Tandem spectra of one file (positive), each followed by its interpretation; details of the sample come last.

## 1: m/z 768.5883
146.9812 4
184.0731 100
185.0760 4
563.5416 4
709.5112 14 [C41H74O7P+ (C3H9N lost)]
710.5161 5
711.5242 2
768.5875 13 [C44H83NO7P+ (precursor)]
Call: Ion C44H83NO7P+, likely [M+H]+ of C44H82NO7P; structure open. This scan alone may not settle the call. Confidence 0.72. tR 543 s.

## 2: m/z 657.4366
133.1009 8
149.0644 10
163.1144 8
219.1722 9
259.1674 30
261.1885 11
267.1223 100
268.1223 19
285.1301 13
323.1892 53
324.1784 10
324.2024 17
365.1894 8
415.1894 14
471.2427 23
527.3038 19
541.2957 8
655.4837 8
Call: Best ion formula, uncertain: C39H61O8+. This scan alone may not settle the call. tR 512 s.

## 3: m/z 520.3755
97.1026 2
98.9829 2
109.0988 3
142.0297 3
155.0097 8 [C3H8O5P+]
348.3620 100 [C24H46N+]
349.3658 31
350.3708 6
366.3746 25
367.3750 3
446.3356 8
502.3755 3
520.3794 6 [C27H55NO6P+ (precursor)]
Call: Best ion formula, uncertain: C27H55NO6P+. Another ion of the same compound would help confirm this. Confidence 0.67. tR 506 s.

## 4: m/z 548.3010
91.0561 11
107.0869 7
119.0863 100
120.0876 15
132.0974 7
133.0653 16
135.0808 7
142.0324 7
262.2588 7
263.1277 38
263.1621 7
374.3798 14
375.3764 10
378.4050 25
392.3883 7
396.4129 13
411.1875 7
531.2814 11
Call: Best ion formula, uncertain: C34H38N5O2+. tR 515 s.

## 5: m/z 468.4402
81.0687 2
102.0911 17 [C5H12NO+]
128.1002 2
311.2945 100 [C20H39O2+]
311.3652 2
312.2952 20
313.2977 3
328.3194 10 [C20H42NO2+]
329.3290 2
354.3366 3
368.3507 93 [C23H46NO2+]
369.3523 19
370.3561 5
468.4392 18 [C29H58NO3+ (precursor)]
Call: [M+H]+ of C29H57NO3; a weak lead is CCCCCCCCCCCCCCCCCC(=O)OCCN1C(C)(C)CC(O)CC1(C)C or something close to it. Confidence 0.62. tR 561 s.
Chance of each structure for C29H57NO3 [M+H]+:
  0.62 CCCCCCCCCCCCCCCCCC(=O)OCCN1C(C)(C)CC(O)CC1(C)C
  0.38 other

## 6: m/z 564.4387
86.0950 3
98.0668 4
98.9810 3
104.1068 100 [C5H14NO+]
125.0004 16 [C2H6O4P+]
127.1277 3
143.0125 5
184.0724 74
185.0789 11
240.0986 9 [C8H19NO5P+]
240.1360 3
251.1211 4
327.3394 5
346.0080 4
504.2422 3
561.4020 3
562.4262 9
564.4390 62 [C30H63NO6P+ (precursor)]
Call: Tentatively the lipid LPC O-22:1 (C30H62NO6P, [M+H]+). Confidence 0.91. tR 510 s.

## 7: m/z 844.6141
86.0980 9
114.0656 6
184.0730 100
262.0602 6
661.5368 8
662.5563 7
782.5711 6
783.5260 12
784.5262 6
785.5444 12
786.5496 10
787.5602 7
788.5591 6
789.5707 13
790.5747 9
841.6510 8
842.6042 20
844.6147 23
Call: Neutral losses: C3H9N to 785.5444. Small ions: 114.0656 C4H8N3O+. tR 537 s.

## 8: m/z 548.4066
95.0874 2
112.1185 3
137.1326 3
140.1388 2
151.1514 2
155.0100 11 [C3H8O5P+]
184.0753 4
222.2178 2
264.2690 2
279.2842 2
376.3926 100 [C26H50N+]
377.3974 29
394.4006 29
395.4046 3
396.4258 3
474.3734 9
530.3970 4 [C29H57NO5P+ (H2O lost)]
548.4126 5 [C29H59NO6P+ (precursor)]
Call: Best ion formula, uncertain: C29H59NO6P+. This scan alone may not settle the call. Confidence 0.81. tR 558 s.

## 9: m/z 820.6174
184.0733 100
185.0781 10
186.0744 5
283.1849 3
341.3137 4
548.3246 4
615.5084 3
633.5090 6
634.5193 4
634.5427 4
759.5157 5
760.5378 3
761.5455 6 [C45H78O7P+ (C3H9N lost)]
763.5751 4
786.6559 3
816.5894 4
817.5934 6
818.5945 7
Call: Likely the lipid PC O-40:6 (C48H86NO7P, [M+H]+). This scan alone may not settle the call. Confidence 0.78. tR 520 s.

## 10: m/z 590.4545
86.0955 7 [C5H12N+]
104.1067 58 [C5H14NO+]
125.0243 6
166.0622 7 [C5H13NO3P+]
167.9803 8
181.0255 8 [C5H10O5P+]
184.0729 100
185.0741 10
199.0965 10
240.0991 19 [C8H19NO5P+]
282.1405 6
365.1025 6
503.4391 7
529.3030 8
587.5441 15
588.4362 37
588.5808 11
590.4493 89 [C32H65NO6P+ (precursor)]
Call: Tentatively the lipid LPC O-24:2 (C32H64NO6P, [M+H]+). Confidence 0.50. tR 520 s.

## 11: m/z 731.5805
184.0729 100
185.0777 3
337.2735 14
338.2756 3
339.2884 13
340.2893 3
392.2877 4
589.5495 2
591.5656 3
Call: Best ion formula, uncertain: C41H81NO7P+. What was isolated is the M+1 isotope of that ion. Confidence 0.80. tR 543 s.

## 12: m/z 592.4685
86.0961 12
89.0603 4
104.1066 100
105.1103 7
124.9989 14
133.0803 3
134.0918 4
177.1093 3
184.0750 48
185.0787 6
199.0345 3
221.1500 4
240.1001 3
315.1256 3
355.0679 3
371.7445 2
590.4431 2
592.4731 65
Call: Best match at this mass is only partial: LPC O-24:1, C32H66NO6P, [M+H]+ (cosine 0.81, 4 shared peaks). Small ions: 104.1066 C5H14NO+, 86.0961 C5H12N+. tR 574 s.

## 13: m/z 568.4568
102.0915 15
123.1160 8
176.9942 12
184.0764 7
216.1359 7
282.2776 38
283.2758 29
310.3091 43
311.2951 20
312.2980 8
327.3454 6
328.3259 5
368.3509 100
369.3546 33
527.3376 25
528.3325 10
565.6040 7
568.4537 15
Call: Tentative formulas, best first: C33H62NO6+ (52% of fragment height). If C33H62NO6+: assigned ions: 368.3509 C23H46NO2+, 311.2951 C20H39O2+, 310.3091 C20H40NO+, 282.2776 C18H36NO+, 123.1160 C9H15+. tR 563 s.

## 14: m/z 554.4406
102.0909 11 [C5H12NO+]
165.0963 6
186.1370 7
198.2207 5 [C13H28N+]
264.2723 12
283.2638 28 [C18H35O2+]
284.3183 7
321.2246 7
340.3203 100 [C21H42NO2+]
341.0167 6
341.3226 21
342.3276 6
366.3353 6 [C23H44NO2+]
379.4408 6
379.7411 8
462.3546 6
551.6355 9
554.4387 13 [C32H60NO6+ (precursor)]
Call: Best ion formula, uncertain: C32H60NO6+. Confidence 0.61. tR 538 s.
Chance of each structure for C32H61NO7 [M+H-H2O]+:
  0.21 CCCCCCCCCCCCCC=CC(O)C(COC1OC(CC)C(O)C(O)C1O)NC(=O)CCCCCC
  0.79 other

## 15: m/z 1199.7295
138.0549 10 [C7H8NO2+]
168.0636 14
204.0864 6 [C8H14NO5+]
366.1412 100
367.1407 18 [C21H21NO5+•]
474.4716 4
492.4710 6
528.1869 6
654.5381 5
703.5590 4 [C42H75N2O6+]
704.5672 3
726.5712 3
742.5674 3
768.6263 3
769.5894 4
811.5760 3
816.5922 4
817.6294 3
Call: Best ion formula, uncertain: C58H107N2O23+. This scan alone may not settle the call. Confidence 0.73. tR 546 s.
Chance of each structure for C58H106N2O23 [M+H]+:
  0.06 GA1 d18:1/14:0, CCCCCCCCCCCCCC=CC(O)C(COC1OC(CO)C(OC2OC(CO)C(OC3OC(CO)C(O)C(OC4OC(CO)C(O)C(O)C4O)C3NC(C)=O)C(O)C2O)C(O)C1O)NC(=O)CCCCCCCCCCCCC
  0.05 GA1 d18:0/36:5, CCCCC=CCCCCCCCC(=O)NC(COC1OC(CO)C(OC2OC(CO)C(OC3OC(CO)C(O)C(OC4OC(CO)C(O)C(O)C4O)C3NC(C)=O)C(O)C2O)C(O)C1O)C(O)CCCCCCCCCCCCCCC
  0.03 Gb4Cer d18:0/14:1, CCCCC=CCCCCCCCC(=O)NC(COC1OC(CO)C(OC2OC(CO)C(OC3OC(CO)C(O)C(OC4OC(CO)C(O)C(O)C4NC(C)=O)C3O)C(O)C2O)C(O)C1O)C(O)CCCCCCCCCCCCCCC
  0.03 Gb4Cer d18:1/14:0, CCCCCCCCCCCCCC=CC(O)C(COC1OC(CO)C(OC2OC(CO)C(OC3OC(CO)C(O)C(OC4OC(CO)C(O)C(O)C4NC(C)=O)C3O)C(O)C2O)C(O)C1O)NC(=O)CCCCCCCCCCCCC
  0.03 GA1 d20:1/12:0, CCCCCCCCCCCCCCCC=CC(O)C(COC1OC(CO)C(OC2OC(CO)C(OC3OC(CO)C(O)C(OC4OC(CO)C(O)C(O)C4O)C3NC(C)=O)C(O)C2O)C(O)C1O)NC(=O)CCCCCCCCCCC
  0.80 other

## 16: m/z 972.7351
237.1213 10
264.2679 63 [C18H34N+]
265.2768 10
282.2769 13 [C18H36NO+]
367.1457 9
428.2492 8 [C18H38NO10+]
564.4404 10 [C34H60O6+•]
601.6006 9
612.6071 39 [C42H78NO+]
613.5994 12
630.6187 100 [C42H80NO2+]
631.6202 58
632.6140 16
728.2813 9
782.4166 9
792.6667 10
954.7275 32 [C54H100NO12+ (H2O lost)]
955.7208 29
Call: Ion C54H102NO13+, likely [M+H]+ of C54H101NO13; structure open. Confidence 0.94. tR 511 s.

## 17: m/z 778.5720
124.9990 3
146.9819 8
184.0728 100
185.0764 6
340.2939 2
361.2740 12 [C23H37O3+]
362.2781 4
387.2900 12 [C25H39O3+]
388.2945 4
389.3011 3
392.2857 3
418.3048 3
575.5020 2
597.4876 4
599.5024 4 [C39H67O4+]
719.4583 3
721.4672 3
774.6298 3
Call: Ion C45H81NO7P+, likely [M+H]+ of C45H80NO7P; structure open. Confidence 0.72. tR 510 s.

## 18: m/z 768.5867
146.9832 5 [C4H4O4P+]
184.0727 100
185.0780 5
563.5417 6
629.5446 2
709.5110 16
710.5123 6
711.5175 4
768.5865 19 [C44H83NO7P+ (precursor)]
Call: Best ion formula, uncertain: C44H83NO7P+. This scan alone may not settle the call. Confidence 0.77. tR 514 s.

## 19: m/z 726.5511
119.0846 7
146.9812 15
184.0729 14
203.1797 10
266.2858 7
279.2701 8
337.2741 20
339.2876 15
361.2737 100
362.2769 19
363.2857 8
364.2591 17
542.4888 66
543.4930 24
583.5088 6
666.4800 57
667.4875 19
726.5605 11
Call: Small ions: 119.0846 C9H11+. tR 574 s.

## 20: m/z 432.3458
125.0584 4
134.0607 2
135.0775 4
138.0540 43 [C7H8NO2+]
139.0593 4
140.0502 3
140.0664 4
140.0894 4
151.1427 4
159.9817 3
165.0709 3
166.0498 100 [C8H8NO3+]
166.1377 2
167.0512 13
180.0599 3
204.1015 3
219.1045 5
414.3435 3
Call: Best ion formula, uncertain: C27H46NO3+. This scan alone may not settle the call. Confidence 0.76. tR 566 s.

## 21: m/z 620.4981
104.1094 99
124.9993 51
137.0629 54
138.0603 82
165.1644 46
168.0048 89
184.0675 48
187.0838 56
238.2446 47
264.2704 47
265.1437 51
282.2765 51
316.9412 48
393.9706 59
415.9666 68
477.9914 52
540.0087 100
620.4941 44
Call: Best ion formula, uncertain: C34H71NO6P+. This scan alone may not settle the call. Some main peaks are unassigned, so the spectrum may be mixed. tR 566 s.

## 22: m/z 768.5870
146.9817 3
184.0731 100
185.0759 4
563.5365 3
585.5163 3
709.5129 12 [C41H74O7P+ (C3H9N lost)]
710.5148 6
711.5239 3
768.5861 16 [C44H83NO7P+ (precursor)]
Call: Tentatively the lipid PC O-36:4 (C44H82NO7P, [M+H]+). This scan alone may not settle the call. Confidence 0.66. tR 577 s.

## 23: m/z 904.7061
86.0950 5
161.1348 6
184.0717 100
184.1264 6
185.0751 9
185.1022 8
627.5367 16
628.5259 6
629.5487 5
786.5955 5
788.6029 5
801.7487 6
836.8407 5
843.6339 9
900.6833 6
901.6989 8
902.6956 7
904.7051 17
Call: Best ion formula, uncertain: C54H97NO7P+. What was isolated is the M+2 isotope of that ion. Confidence 0.62. tR 558 s.

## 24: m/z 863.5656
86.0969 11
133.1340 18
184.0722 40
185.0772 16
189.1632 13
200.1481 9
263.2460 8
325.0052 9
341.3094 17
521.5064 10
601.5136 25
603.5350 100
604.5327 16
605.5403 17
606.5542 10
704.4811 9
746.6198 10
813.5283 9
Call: Small ions: 133.1340 C6H17N2O+, 86.0969 C5H12N+. tR 527 s.

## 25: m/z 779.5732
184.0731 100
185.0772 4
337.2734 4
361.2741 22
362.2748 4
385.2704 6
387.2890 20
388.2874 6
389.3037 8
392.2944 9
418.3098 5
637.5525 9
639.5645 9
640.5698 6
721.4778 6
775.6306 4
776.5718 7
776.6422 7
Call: Best ion formula, uncertain: C45H81NO7P+. tR 553 s.

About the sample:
Species: Homo sapiens
Acquired on: maXis
Method: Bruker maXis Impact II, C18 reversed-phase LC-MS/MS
Clinical group: cystic fibrosis
Extract: ethyl acetate and methanol
Material: sputum
Data set: Longitudinal CF Sputum Samples
Repository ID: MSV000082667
